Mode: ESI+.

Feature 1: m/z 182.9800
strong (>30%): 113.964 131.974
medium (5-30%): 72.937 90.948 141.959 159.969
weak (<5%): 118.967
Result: Reads as inorganic or metal-containing ion. (p = 0.80). Retention time: 439 s.

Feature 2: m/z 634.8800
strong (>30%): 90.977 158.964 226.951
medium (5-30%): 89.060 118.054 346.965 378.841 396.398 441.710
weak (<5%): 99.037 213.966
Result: Reads as inorganic or metal-containing ion. (p = 0.80). Retention time: 440 s.

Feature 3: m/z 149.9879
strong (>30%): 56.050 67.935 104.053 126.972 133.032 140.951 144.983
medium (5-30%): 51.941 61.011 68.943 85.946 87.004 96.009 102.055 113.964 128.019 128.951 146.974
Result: Reads as inorganic or metal-containing ion. This scan alone may not settle the call. (p = 0.78). Retention time: 441 s.

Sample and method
Source: Homo sapiens
Mass spectrometer: Q Exactive
Preparation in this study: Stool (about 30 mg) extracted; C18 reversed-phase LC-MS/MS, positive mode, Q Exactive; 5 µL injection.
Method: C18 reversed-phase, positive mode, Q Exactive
Material: feces
Clinical group: inflammatory bowel disease
Title: SEED - Hyperbaric
